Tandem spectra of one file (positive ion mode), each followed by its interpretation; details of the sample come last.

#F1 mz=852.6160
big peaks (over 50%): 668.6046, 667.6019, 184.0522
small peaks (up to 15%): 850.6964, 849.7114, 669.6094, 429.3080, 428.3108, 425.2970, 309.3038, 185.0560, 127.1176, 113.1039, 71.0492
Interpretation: Ion formula probably C48H87NO9P+. Confidence 0.52. Elutes at 570 s.
Peaks:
  m/z 667.6019 C45H79O3+
  m/z 71.0492 C4H7O+

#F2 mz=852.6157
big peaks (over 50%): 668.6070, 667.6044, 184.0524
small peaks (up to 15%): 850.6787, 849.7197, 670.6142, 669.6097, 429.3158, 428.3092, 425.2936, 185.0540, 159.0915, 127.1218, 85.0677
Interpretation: Ion formula probably C48H87NO9P+. Confidence 0.52. Elutes at 568 s.
Peaks:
  m/z 667.6044 C45H79O3+
  m/z 429.3158 C31H41O+

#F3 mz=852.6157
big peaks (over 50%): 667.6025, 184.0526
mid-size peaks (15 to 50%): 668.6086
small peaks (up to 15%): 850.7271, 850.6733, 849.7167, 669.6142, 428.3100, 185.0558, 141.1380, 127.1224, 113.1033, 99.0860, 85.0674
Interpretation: Ion formula probably C48H87NO9P+. Confidence 0.52. Elutes at 533 s.
Peaks:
  m/z 667.6025 C45H79O3+

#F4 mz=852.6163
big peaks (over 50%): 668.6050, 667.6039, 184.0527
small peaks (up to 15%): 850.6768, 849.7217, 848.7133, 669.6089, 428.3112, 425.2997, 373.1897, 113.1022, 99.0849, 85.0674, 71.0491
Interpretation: Ion formula probably C48H87NO9P+. Confidence 0.52. Elutes at 567 s.
Peaks:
  m/z 667.6039 C45H79O3+
  m/z 71.0491 C4H7O+

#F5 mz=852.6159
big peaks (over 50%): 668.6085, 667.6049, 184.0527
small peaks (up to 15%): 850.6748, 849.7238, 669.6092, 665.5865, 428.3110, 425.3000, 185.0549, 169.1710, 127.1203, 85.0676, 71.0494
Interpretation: Ion formula probably C48H87NO9P+. Confidence 0.52. Elutes at 532 s.
Peaks:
  m/z 668.6085 C41H83NO3P+
  m/z 667.6049 C45H79O3+
  m/z 71.0494 C4H7O+

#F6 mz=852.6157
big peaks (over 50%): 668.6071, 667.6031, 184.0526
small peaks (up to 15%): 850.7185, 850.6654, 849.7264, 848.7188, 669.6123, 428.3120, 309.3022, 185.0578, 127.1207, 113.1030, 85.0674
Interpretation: Ion formula probably C48H87NO9P+. Confidence 0.52. Elutes at 571 s.
Peaks:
  m/z 667.6031 C45H79O3+
  m/z 428.3120 C20H47NO6P+

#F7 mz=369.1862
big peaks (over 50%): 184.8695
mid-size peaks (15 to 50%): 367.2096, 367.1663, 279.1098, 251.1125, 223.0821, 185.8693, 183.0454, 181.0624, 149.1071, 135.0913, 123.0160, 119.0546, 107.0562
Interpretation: Fragments with one fitting formula: 149.1071 C9H13N2+, 135.0913 C8H11N2+. Elutes at 574 s.

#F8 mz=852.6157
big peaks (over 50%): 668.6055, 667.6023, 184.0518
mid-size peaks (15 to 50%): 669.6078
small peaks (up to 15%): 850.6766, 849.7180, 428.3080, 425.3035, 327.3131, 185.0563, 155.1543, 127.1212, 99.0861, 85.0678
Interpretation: Ion formula probably C48H87NO9P+. Confidence 0.52. Elutes at 535 s.
Peaks:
  m/z 667.6023 C45H79O3+

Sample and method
Instrument: maXis
Preparation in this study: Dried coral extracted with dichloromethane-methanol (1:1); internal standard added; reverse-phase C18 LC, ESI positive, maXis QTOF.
Method: C18 reverse phase, ESI positive, maXis
Extract: dichloromethane-methanol (1:1)
Run type: standard
Title: Sarcophyton coral samples from Palau
Keywords: coral
